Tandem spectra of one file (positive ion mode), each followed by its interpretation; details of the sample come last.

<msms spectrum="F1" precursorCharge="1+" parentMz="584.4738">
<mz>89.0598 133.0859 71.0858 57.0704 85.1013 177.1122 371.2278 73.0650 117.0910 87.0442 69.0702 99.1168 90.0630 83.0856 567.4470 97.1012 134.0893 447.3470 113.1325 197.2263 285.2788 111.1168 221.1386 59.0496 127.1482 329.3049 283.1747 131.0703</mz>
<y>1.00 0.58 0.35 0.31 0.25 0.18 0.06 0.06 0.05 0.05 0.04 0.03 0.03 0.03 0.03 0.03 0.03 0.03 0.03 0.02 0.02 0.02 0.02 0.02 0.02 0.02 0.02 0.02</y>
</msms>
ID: Tentatively CCCCCCCCCCCCCCOCCOCCOCCOCCOCCOCCOCCOCCO or a related isomer (C30H62O9, [M+NH4]+). Estimated probability 0.51. tR 4.9 min.
Peak assignments: 57.0704 C4H9+; 71.0858 C5H11+; 73.0650 C4H9O+; 85.1013 C6H13+; 87.0442 C4H7O2+; 89.0598 C4H9O2+; 117.0910 C6H13O2+; 177.1122 C8H17O4+; 371.2278 C16H35O9+
Ranked candidates for C30H62O9 [M+NH4]+: CCCCCCCCCCCCCCOCCOCCOCCOCCOCCOCCOCCOCCO, p=0.51; something else, p=0.49

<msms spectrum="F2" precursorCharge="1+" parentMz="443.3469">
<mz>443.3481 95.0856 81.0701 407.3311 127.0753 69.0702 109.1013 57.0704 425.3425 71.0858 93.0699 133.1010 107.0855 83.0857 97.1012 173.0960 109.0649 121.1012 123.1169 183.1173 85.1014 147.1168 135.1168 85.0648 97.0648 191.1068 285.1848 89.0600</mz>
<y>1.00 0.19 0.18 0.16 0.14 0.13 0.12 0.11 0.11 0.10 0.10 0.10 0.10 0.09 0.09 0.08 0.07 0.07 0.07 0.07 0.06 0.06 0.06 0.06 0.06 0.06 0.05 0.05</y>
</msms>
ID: Small ions: 147.1168 C11H15+, 135.1168 C10H15+, 123.1169 C9H15+, 109.1013 C8H13+, 107.0855 C8H11+, 97.1012 C7H13+, 95.0856 C7H11+, 93.0699 C7H9+, 89.0600 C4H9O2+, 85.1014 C6H13+, 83.0857 C6H11+, 81.0701 C6H9+, 71.0858 C5H11+, 69.0702 C5H9+, 57.0704 C4H9+. No confident formula. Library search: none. tR 4.9 min.

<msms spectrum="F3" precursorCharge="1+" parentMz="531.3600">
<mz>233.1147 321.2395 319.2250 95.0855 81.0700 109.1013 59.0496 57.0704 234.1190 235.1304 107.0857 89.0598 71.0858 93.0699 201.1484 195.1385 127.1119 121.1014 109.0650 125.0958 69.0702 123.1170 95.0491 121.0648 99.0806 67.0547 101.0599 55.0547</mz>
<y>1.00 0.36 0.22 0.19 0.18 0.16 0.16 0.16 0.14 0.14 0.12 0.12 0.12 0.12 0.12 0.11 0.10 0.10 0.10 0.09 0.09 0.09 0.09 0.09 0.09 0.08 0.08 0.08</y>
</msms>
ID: Small ions: 123.1170 C9H15+, 109.1013 C8H13+, 109.0650 C7H9O+, 107.0857 C8H11+, 101.0599 C5H9O2+, 99.0806 C6H11O+, 95.0855 C7H11+, 93.0699 C7H9+, 89.0598 C4H9O2+, 81.0700 C6H9+, 71.0858 C5H11+, 69.0702 C5H9+, 67.0547 C5H7+, 59.0496 C3H7O+, 57.0704 C4H9+, 55.0547 C4H7+. No confident formula. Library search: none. tR 4.9 min.

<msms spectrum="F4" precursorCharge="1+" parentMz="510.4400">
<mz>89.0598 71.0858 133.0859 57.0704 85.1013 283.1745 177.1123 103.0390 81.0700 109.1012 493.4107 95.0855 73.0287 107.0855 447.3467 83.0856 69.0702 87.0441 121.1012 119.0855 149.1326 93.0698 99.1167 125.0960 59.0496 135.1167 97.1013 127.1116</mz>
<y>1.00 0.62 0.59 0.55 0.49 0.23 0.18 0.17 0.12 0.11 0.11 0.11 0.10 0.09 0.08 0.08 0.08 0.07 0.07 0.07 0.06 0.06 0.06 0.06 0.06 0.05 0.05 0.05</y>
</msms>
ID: Small ions: 149.1326 C11H17+, 135.1167 C10H15+, 119.0855 C9H11+, 109.1012 C8H13+, 107.0855 C8H11+, 103.0390 C4H7O3+, 99.1167 C7H15+, 97.1013 C7H13+, 95.0855 C7H11+, 93.0698 C7H9+, 89.0598 C4H9O2+, 87.0441 C4H7O2+, 85.1013 C6H13+, 83.0856 C6H11+, 81.0700 C6H9+, 73.0287 C3H5O2+, 71.0858 C5H11+, 69.0702 C5H9+, 59.0496 C3H7O+, 57.0704 C4H9+. No confident formula. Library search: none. tR 5.0 min.

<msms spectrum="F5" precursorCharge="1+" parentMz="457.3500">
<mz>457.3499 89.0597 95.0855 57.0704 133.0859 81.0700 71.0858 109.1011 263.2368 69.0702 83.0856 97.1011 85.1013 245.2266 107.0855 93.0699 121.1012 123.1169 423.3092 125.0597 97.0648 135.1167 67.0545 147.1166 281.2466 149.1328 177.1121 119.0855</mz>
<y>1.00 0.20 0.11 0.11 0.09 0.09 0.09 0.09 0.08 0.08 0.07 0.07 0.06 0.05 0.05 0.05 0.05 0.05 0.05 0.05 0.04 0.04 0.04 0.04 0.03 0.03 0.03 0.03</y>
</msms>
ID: Small ions: 149.1328 C11H17+, 147.1166 C11H15+, 135.1167 C10H15+, 123.1169 C9H15+, 119.0855 C9H11+, 109.1011 C8H13+, 107.0855 C8H11+, 97.1011 C7H13+, 95.0855 C7H11+, 93.0699 C7H9+, 89.0597 C4H9O2+, 85.1013 C6H13+, 83.0856 C6H11+, 81.0700 C6H9+, 71.0858 C5H11+, 69.0702 C5H9+, 67.0545 C5H7+, 57.0704 C4H9+. Ranked ion formulas (unconfirmed): C26H49O6+ 0.43. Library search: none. tR 5.0 min.

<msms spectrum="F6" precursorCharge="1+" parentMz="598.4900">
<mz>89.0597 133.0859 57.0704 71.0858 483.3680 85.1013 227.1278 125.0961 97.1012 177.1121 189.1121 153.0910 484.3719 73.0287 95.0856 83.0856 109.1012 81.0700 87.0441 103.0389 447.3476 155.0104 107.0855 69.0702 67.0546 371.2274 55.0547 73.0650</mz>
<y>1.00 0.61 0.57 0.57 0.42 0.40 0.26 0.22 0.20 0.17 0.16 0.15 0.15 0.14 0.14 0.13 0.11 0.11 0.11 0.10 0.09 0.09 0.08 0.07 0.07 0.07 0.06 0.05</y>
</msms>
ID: Tentatively CCCCCCCCCCCCCCCOCCOCCOCCOCCOCCOCCOCCOCCO or a related isomer (C31H64O9, [M+NH4]+). Likely class: Organooxygen compounds. Estimated probability 0.51. tR 5.0 min.
Peak assignments: 55.0547 C4H7+; 57.0704 C4H9+; 67.0546 C5H7+; 69.0702 C5H9+; 71.0858 C5H11+; 73.0287 C3H5O2+; 73.0650 C4H9O+; 81.0700 C6H9+; 83.0856 C6H11+; 85.1013 C6H13+; 87.0441 C4H7O2+; 95.0856 C7H11+; 97.1012 C7H13+; 103.0389 C4H7O3+; 107.0855 C8H11+; 109.1012 C8H13+; 153.0910 C9H13O2+; 189.1121 C9H17O4+; 227.1278 C12H19O4+; 371.2274 C16H35O9+
Ranked candidates for C31H64O9 [M+NH4]+: CCCCCCCCCCCCCCCOCCOCCOCCOCCOCCOCCOCCOCCO, p=0.32; CC(C)CCCC(C)CCCC(C)CCOCCOCCOCCOCCOCCOCCOCCOCCO, p=0.06; something else, p=0.62

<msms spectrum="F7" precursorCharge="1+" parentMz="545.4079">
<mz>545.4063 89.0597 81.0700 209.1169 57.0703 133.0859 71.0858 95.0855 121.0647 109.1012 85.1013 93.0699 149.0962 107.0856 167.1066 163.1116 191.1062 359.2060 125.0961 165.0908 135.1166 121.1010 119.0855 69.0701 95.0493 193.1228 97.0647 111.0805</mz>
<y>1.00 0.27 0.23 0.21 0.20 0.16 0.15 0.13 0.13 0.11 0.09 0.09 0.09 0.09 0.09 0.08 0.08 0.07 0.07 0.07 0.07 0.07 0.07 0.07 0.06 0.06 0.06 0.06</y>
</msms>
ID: Small ions: 135.1166 C10H15+, 119.0855 C9H11+, 109.1012 C8H13+, 107.0856 C8H11+, 95.0855 C7H11+, 95.0493 C6H7O+, 93.0699 C7H9+, 89.0597 C4H9O2+, 85.1013 C6H13+, 81.0700 C6H9+, 71.0858 C5H11+, 69.0701 C5H9+, 57.0703 C4H9+. Ranked ion formulas (unconfirmed): C30H57O8+ 0.17. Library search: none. tR 5.0 min.

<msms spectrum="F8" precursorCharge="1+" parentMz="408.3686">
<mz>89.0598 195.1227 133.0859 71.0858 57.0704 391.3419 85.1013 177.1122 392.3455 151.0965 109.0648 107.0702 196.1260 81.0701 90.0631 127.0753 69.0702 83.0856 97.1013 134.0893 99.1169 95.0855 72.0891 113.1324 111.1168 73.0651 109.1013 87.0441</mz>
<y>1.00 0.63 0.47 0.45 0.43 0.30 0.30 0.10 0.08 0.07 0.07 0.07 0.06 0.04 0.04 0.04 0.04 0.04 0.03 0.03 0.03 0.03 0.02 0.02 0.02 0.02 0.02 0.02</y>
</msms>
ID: Tentatively 2-[2-[2-(2-tetradecoxyethoxy)ethoxy]ethoxy]ethanol, CCCCCCCCCCCCCCOCCOCCOCCOCCO or a related isomer (C22H46O5, [M+NH4]+). Likely class: Organooxygen compounds. Estimated probability 0.69. tR 5.0 min.
Peak assignments: 57.0704 C4H9+; 71.0858 C5H11+; 81.0701 C6H9+; 85.1013 C6H13+; 107.0702 C4H11O3+; 109.0648 C7H9O+; 151.0965 C6H15O4+; 195.1227 C8H19O5+; 391.3419 C22H47O5+ (NH3 lost)
Ranked candidates for C22H46O5 [M+NH4]+: 2-[2-[2-(2-tetradecoxyethoxy)ethoxy]ethoxy]ethanol, CCCCCCCCCCCCCCOCCOCCOCCOCCO, p=0.69; something else, p=0.31

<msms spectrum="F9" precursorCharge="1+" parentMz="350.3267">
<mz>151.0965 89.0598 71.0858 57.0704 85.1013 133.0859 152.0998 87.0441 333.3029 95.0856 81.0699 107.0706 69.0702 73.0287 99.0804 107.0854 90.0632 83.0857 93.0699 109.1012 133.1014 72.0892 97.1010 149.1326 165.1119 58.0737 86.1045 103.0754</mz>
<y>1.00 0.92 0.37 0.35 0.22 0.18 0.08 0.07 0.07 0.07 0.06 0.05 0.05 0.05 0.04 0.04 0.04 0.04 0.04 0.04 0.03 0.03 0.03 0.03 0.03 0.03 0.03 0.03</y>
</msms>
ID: Tentatively 2-[2-(2-tridecoxyethoxy)ethoxy]ethanol, CCCCCCCCCCCCCOCCOCCOCCO or a related isomer (C19H40O4, [M+NH4]+). Estimated probability 0.57. tR 5.0 min.
Peak assignments: 57.0704 C4H9+; 69.0702 C5H9+; 71.0858 C5H11+; 73.0287 C3H5O2+; 81.0699 C6H9+; 85.1013 C6H13+; 87.0441 C4H7O2+; 95.0856 C7H11+; 99.0804 C6H11O+; 107.0706 C4H11O3+; 107.0854 C8H11+; 151.0965 C6H15O4+
Ranked candidates for C19H40O4 [M+NH4]+: 2-[2-(2-tridecoxyethoxy)ethoxy]ethanol, CCCCCCCCCCCCCOCCOCCOCCO, p=0.57; 2-[2-[2-(11-methyldodecoxy)ethoxy]ethoxy]ethanol, CC(C)CCCCCCCCCCOCCOCCOCCO, p=0.07; something else, p=0.36

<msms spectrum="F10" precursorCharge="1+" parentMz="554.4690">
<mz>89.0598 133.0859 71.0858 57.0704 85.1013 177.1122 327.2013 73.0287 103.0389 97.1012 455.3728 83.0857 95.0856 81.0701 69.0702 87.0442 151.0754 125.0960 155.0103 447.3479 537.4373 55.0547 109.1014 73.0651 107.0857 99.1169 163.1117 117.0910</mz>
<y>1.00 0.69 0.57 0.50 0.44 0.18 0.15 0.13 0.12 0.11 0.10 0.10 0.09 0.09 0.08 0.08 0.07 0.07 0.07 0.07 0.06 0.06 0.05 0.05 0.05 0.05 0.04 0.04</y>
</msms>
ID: Small ions: 109.1014 C8H13+, 107.0857 C8H11+, 103.0389 C4H7O3+, 97.1012 C7H13+, 95.0856 C7H11+, 89.0598 C4H9O2+, 87.0442 C4H7O2+, 85.1013 C6H13+, 83.0857 C6H11+, 81.0701 C6H9+, 73.0651 C4H9O+, 73.0287 C3H5O2+, 71.0858 C5H11+, 69.0702 C5H9+, 57.0704 C4H9+, 55.0547 C4H7+. No confident formula. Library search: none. tR 5.0 min.

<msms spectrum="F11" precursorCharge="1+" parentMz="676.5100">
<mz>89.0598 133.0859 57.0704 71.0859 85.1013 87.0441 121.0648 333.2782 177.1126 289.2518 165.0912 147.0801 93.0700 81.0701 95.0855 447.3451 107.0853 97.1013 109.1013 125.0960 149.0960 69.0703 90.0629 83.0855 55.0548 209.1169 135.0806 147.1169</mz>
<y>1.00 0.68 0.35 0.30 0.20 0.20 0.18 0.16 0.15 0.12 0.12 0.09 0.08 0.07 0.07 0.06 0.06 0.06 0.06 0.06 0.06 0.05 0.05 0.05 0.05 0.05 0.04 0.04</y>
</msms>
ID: Small ions: 109.1013 C8H13+, 107.0853 C8H11+, 97.1013 C7H13+, 95.0855 C7H11+, 93.0700 C7H9+, 89.0598 C4H9O2+, 87.0441 C4H7O2+, 85.1013 C6H13+, 81.0701 C6H9+, 71.0859 C5H11+, 69.0703 C5H9+, 57.0704 C4H9+. No confident formula. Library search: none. tR 5.0 min.

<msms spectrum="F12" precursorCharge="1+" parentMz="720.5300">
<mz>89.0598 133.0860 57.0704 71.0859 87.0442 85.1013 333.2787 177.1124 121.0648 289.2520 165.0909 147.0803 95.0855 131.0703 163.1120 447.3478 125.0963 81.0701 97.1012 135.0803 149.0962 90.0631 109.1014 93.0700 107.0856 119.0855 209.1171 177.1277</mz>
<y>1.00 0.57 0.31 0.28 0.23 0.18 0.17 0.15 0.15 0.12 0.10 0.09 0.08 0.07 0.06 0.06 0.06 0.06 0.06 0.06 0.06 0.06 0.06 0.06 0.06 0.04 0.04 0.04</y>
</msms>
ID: Ion formula probably C38H74NO11+. Estimated probability 0.55. tR 5.0 min.
Peak assignments: 57.0704 C4H9+; 71.0859 C5H11+; 81.0701 C6H9+; 85.1013 C6H13+; 87.0442 C4H7O2+; 93.0700 C7H9+; 95.0855 C7H11+; 97.1012 C7H13+; 107.0856 C8H11+; 109.1014 C8H13+; 119.0855 C9H11+; 121.0648 C8H9O+; 131.0703 C6H11O3+; 147.0803 C10H11O+; 163.1120 C11H15O+; 165.0909 C10H13O2+; 177.1277 C12H17O+; 209.1171 C12H17O3+; 289.2520 C20H33O+; 333.2787 C22H37O2+
Ranked candidates for C38H70O11 [M+NH4]+: CCCCCCCCCCCCc1ccc(OCCOCCOCCOCCOCCOCCOCCOCCOCCOCCO)cc1 (in silico), p=0.22; something else, p=0.78

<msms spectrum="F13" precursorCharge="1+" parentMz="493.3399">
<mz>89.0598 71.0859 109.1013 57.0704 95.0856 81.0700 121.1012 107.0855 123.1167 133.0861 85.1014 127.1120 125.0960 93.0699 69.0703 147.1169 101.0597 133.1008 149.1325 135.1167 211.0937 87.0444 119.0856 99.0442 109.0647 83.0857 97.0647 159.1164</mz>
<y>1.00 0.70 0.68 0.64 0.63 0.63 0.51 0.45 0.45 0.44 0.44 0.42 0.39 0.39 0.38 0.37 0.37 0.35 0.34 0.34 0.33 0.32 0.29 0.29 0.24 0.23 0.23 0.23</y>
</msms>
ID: Small ions: 159.1164 C12H15+, 149.1325 C11H17+, 147.1169 C11H15+, 135.1167 C10H15+, 127.1120 C8H15O+, 123.1167 C9H15+, 119.0856 C9H11+, 109.1013 C8H13+, 107.0855 C8H11+, 95.0856 C7H11+, 93.0699 C7H9+, 89.0598 C4H9O2+, 87.0444 C4H7O2+, 85.1014 C6H13+, 83.0857 C6H11+, 81.0700 C6H9+, 71.0859 C5H11+, 69.0703 C5H9+, 57.0704 C4H9+. Ranked ion formulas (unconfirmed): C25H49O9+ 0.17. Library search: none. tR 5.0 min.

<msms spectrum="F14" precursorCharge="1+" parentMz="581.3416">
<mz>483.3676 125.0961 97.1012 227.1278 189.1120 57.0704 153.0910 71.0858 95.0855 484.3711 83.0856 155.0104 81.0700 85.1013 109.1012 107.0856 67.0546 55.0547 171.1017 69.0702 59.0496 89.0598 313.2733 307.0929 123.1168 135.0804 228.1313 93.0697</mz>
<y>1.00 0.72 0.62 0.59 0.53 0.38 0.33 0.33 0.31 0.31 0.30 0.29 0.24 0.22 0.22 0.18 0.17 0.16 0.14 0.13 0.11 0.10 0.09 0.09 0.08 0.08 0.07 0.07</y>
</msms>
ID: Probably PA 25:1;O2, C28H53O10P, as [M+H]+. Estimated probability 0.85. tR 5.0 min.
Peak assignments: 55.0547 C4H7+; 57.0704 C4H9+; 59.0496 C3H7O+; 67.0546 C5H7+; 69.0702 C5H9+; 71.0858 C5H11+; 81.0700 C6H9+; 83.0856 C6H11+; 85.1013 C6H13+; 89.0598 C4H9O2+; 93.0697 C7H9+; 95.0855 C7H11+; 97.1012 C7H13+; 107.0856 C8H11+; 109.1012 C8H13+; 123.1168 C9H15+; 153.0910 C9H13O2+; 155.0104 C3H8O5P+; 171.1017 C9H15O3+; 189.1120 C9H17O4+; 227.1278 C12H19O4+; 307.0929 C12H20O7P+; 313.2733 C19H37O3+; 483.3676 C28H51O6+ (H3PO4 lost)

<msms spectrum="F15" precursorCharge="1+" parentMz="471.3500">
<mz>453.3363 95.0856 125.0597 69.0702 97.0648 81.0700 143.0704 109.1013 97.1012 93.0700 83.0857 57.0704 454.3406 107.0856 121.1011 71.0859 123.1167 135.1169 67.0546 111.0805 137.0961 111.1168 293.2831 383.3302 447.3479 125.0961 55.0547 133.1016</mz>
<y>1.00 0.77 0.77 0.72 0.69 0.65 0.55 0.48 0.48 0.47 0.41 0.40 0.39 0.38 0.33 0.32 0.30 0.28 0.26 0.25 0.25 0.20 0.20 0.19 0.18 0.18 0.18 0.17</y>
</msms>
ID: Ion formula probably C30H47O4+. This scan alone may not settle the call. Estimated probability 0.72. tR 5.0 min.
Peak assignments: 55.0547 C4H7+; 57.0704 C4H9+; 67.0546 C5H7+; 69.0702 C5H9+; 71.0859 C5H11+; 81.0700 C6H9+; 83.0857 C6H11+; 93.0700 C7H9+; 95.0856 C7H11+; 97.0648 C6H9O+; 97.1012 C7H13+; 107.0856 C8H11+; 109.1013 C8H13+; 111.0805 C7H11O+; 111.1168 C8H15+; 123.1167 C9H15+; 125.0597 C7H9O2+; 135.1169 C10H15+; 137.0961 C9H13O+; 143.0704 C7H11O3+; 293.2831 C20H37O+; 383.3302 C27H43O+ (C3H4O3 lost); 453.3363 C30H45O3+ (H2O lost)

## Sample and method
Sample origin: Homo sapiens
MS platform: Q Exactive
Study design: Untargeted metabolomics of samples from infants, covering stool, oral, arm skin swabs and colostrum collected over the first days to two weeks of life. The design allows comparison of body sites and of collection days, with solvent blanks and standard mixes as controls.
Material: arm skin swab
Method: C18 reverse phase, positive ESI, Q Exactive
Time: day 4
Extract: ethanol-water (9:1)
